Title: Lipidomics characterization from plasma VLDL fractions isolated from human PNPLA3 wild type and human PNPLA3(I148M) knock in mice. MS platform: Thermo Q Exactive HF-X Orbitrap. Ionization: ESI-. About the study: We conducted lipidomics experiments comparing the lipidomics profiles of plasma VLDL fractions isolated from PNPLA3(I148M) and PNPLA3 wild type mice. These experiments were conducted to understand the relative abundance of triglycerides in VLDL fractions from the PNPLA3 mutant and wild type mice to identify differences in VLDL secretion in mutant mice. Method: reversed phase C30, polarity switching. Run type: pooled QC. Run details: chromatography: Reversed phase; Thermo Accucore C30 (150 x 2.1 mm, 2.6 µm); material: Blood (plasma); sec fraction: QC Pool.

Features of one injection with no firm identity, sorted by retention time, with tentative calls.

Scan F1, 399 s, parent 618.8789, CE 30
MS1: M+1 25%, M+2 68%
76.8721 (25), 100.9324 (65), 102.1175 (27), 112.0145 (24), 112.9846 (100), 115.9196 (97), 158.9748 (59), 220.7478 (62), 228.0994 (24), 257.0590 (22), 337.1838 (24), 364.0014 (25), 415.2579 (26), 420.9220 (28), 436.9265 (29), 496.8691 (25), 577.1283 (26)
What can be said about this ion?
Reads as inorganic or metal-containing ion. Estimated probability 0.65.

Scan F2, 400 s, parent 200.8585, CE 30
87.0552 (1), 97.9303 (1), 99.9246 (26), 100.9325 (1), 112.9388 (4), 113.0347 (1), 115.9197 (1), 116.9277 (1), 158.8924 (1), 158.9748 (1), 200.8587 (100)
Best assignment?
Reads as inorganic or metal-containing ion. Estimated probability 0.80.

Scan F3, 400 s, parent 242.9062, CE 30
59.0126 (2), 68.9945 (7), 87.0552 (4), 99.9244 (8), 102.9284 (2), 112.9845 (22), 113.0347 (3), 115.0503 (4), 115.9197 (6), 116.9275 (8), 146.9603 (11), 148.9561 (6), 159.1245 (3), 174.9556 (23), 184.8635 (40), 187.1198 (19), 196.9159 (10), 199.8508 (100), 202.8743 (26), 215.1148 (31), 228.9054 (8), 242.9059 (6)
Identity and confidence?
Reads as inorganic or metal-containing ion. Estimated probability 0.80.

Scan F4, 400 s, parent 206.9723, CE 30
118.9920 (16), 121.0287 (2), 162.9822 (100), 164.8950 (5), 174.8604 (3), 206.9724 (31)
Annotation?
Reads as inorganic or metal-containing ion. Estimated probability 0.80.

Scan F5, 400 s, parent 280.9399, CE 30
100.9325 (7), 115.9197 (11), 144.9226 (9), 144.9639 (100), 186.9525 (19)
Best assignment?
Reads as inorganic or metal-containing ion. Estimated probability 0.80.

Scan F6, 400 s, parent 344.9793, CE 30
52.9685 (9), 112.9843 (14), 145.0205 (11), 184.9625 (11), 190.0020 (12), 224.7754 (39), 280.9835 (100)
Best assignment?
Reads as inorganic or metal-containing ion. Estimated probability 0.65.

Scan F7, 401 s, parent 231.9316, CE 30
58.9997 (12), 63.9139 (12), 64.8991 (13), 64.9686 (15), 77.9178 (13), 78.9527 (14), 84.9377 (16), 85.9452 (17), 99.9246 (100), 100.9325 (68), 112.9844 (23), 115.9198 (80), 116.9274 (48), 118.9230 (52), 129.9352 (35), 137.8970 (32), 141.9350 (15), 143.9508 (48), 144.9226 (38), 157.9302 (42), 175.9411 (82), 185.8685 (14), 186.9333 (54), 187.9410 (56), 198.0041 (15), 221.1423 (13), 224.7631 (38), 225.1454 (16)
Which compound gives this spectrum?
Reads as inorganic or metal-containing ion. Estimated probability 0.80.

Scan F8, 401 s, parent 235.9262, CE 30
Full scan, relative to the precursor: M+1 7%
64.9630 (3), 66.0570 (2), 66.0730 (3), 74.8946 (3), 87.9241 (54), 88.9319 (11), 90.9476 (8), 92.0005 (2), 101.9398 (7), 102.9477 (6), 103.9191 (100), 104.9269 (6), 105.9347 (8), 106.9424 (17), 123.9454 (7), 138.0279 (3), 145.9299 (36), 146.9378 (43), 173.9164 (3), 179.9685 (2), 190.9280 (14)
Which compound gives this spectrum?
Reads as inorganic or metal-containing ion. Estimated probability 0.80.

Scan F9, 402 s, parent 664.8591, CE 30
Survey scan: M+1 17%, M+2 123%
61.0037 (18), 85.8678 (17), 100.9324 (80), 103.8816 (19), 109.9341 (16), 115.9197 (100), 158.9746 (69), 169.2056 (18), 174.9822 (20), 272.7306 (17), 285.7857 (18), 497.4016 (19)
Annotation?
Reads as inorganic or metal-containing ion. This scan alone may not settle the call. Estimated probability 0.78.

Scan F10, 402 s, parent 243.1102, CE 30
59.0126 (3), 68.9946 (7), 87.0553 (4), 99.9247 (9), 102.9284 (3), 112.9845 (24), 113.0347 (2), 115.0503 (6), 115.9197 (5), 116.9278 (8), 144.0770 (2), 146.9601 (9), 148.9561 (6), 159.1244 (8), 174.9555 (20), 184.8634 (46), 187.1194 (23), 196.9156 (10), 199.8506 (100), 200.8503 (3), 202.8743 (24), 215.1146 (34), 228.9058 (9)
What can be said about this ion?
Mass differences fit CO to 215.1146. The spectrum may be mixed.

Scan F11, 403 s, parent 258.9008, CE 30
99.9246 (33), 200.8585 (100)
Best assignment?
Reads as inorganic or metal-containing ion. Estimated probability 0.80.

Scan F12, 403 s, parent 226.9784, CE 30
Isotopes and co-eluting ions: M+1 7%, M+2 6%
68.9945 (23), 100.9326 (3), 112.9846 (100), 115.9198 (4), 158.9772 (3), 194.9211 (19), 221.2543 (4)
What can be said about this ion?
Reads as inorganic or metal-containing ion. This scan alone may not settle the call. Estimated probability 0.78.

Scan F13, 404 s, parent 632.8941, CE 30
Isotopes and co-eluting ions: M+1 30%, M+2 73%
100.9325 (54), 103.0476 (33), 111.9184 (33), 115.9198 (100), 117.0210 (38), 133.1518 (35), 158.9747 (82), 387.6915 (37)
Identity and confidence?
Reads as inorganic or metal-containing ion. Estimated probability 0.65.

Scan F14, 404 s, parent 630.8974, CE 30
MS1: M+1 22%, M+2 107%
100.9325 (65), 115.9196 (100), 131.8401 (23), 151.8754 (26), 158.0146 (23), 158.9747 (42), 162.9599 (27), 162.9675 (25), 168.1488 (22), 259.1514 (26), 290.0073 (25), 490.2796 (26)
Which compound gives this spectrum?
Reads as inorganic or metal-containing ion. Estimated probability 0.65.

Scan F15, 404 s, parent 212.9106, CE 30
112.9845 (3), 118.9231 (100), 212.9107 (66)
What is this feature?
Reads as inorganic or metal-containing ion. Estimated probability 0.80.

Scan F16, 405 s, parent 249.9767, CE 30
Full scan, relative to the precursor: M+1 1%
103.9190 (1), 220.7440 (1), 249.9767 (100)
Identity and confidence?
Reads as inorganic or metal-containing ion. This scan alone may not settle the call. Estimated probability 0.78.

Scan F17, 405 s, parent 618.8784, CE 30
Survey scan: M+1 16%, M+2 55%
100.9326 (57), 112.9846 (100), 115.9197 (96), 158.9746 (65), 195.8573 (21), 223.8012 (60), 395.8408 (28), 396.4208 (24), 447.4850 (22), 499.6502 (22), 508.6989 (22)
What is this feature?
Reads as inorganic or metal-containing ion. Estimated probability 0.65.

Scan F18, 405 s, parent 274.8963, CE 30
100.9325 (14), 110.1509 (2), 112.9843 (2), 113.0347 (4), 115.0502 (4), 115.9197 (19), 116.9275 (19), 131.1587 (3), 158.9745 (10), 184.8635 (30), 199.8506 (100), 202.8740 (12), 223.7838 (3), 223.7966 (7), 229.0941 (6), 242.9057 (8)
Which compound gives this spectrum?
Reads as inorganic or metal-containing ion. Estimated probability 0.80.

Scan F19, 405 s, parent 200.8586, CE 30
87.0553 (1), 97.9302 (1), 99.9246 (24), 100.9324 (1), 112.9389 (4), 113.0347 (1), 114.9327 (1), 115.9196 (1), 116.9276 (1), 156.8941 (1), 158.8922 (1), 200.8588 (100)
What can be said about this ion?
Reads as inorganic or metal-containing ion. Estimated probability 0.80.
